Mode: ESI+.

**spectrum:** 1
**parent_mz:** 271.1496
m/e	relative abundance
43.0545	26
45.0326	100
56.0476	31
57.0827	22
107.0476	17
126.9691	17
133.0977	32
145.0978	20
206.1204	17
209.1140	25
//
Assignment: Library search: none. Ranked ion formulas (unconfirmed): C8H24N4O4P+ (73% of fragment height). Low-mass fragments fit 56.0476 C3H6N+, 45.0326 C2H5O+, 43.0545 C3H7+. RT = 12.5 min Collision energy 20.

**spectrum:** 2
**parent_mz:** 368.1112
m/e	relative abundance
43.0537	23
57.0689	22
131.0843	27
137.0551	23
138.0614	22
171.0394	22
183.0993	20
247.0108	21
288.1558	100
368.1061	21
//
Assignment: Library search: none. No formula scored well. Losses from the precursor: SO3 to 288.1558. Low-mass fragments fit 57.0689 C4H9+, 43.0537 C3H7+. RT = 12.5 min Collision energy 20.

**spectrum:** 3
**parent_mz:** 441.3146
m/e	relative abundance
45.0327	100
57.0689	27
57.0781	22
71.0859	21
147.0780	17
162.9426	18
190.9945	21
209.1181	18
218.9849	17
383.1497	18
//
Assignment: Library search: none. No formula scored well. Low-mass fragments fit 71.0859 C5H11+, 57.0689 C4H9+, 45.0327 C2H5O+. RT = 12.5 min Collision energy 20.

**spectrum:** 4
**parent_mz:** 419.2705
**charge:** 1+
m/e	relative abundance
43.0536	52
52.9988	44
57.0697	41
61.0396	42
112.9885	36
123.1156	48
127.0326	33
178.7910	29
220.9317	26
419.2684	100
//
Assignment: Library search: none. No formula scored well. Low-mass fragments fit 57.0697 C4H9+, 43.0536 C3H7+. RT = 12.5 min Collision energy 20.

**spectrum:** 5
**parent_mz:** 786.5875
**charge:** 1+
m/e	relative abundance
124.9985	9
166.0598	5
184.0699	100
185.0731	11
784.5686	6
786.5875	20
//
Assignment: Best ion formula, uncertain: C44H85NO8P+. A better scan would help confirm this. RT = 12.5 min Collision energy 20.
Peaks: 786.5875 precursor | 124.9985 C2H6O4P+

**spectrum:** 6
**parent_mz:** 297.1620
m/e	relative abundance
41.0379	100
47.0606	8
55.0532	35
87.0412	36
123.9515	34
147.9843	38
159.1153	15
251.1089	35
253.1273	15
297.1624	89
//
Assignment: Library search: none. No formula scored well. Low-mass fragments fit 55.0532 C4H7+, 41.0379 C3H5+. RT = 12.6 min Collision energy 20.

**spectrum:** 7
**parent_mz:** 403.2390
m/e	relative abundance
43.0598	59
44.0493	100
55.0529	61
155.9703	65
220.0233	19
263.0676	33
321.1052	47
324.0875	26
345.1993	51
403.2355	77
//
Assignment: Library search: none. No formula scored well. Low-mass fragments fit 55.0529 C4H7+, 44.0493 C2H6N+. RT = 12.6 min Collision energy 20.

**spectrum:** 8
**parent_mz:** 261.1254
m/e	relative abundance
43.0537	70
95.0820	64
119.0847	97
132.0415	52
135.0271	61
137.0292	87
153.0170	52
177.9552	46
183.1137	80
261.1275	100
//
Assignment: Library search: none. No formula scored well. Low-mass fragments fit 43.0537 C3H7+. RT = 12.6 min Collision energy 20.

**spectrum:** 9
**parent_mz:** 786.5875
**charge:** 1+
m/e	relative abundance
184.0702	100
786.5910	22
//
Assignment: Best ion formula, uncertain: C44H85NO8P+. A better scan would help confirm this. RT = 12.6 min Collision energy 20.
Peaks: 786.5910 precursor | 184.0702 C5H15NO4P+

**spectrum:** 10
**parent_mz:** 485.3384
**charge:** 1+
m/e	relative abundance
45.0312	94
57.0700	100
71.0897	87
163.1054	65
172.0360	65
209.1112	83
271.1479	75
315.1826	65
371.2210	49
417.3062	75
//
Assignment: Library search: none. No formula scored well. Low-mass fragments fit 163.1054 C6H15N2O3+, 57.0700 C4H9+. RT = 12.6 min Collision energy 20.

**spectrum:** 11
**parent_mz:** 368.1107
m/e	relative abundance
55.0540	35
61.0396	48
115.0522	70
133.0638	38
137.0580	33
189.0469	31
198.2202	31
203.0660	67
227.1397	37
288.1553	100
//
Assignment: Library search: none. Ranked ion formulas (unconfirmed): C12H22N3O8S+ (74% of fragment height). Losses from the precursor: SO3 to 288.1553. Low-mass fragments fit 55.0540 C4H7+. RT = 12.6 min Collision energy 20.

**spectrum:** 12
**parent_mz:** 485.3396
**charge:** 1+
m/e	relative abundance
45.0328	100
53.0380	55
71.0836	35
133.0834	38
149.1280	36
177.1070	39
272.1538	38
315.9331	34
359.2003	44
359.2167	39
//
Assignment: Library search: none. No formula scored well. Low-mass fragments fit 71.0836 C5H11+, 45.0328 C2H5O+. RT = 12.6 min Collision energy 20.

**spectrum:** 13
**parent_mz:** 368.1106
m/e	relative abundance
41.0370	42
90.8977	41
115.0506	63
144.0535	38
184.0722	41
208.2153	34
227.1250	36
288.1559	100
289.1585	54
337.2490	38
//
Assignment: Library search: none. No formula scored well. Losses from the precursor: SO3 to 288.1559. Low-mass fragments fit 41.0370 C3H5+. RT = 12.6 min Collision energy 20.

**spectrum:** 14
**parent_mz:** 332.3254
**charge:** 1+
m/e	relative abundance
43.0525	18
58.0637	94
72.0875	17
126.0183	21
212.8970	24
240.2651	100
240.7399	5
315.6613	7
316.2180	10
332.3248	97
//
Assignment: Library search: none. Ranked ion formulas (unconfirmed): C23H42N+ (37% of fragment height). Low-mass fragments fit 58.0637 C3H8N+, 43.0525 C3H7+. RT = 12.6 min Collision energy 20.

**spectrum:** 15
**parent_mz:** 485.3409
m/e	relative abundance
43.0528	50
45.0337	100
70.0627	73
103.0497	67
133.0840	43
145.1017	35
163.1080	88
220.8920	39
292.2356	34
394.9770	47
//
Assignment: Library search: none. No formula scored well. Low-mass fragments fit 45.0337 C2H5O+, 43.0528 C3H7+. RT = 12.6 min Collision energy 20.

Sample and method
Sample origin: Homo sapiens
Acquired on: Bruker TIMS tof MS
Material: urine
Extract: untreated raw urine
This injection: chromatography: Reversed phase; Bruker Intensity Solo 1.8 C18-2 (2.1 × 100 mm 1.8 μm 90 Å); factor: Metabolite peak Area
Title: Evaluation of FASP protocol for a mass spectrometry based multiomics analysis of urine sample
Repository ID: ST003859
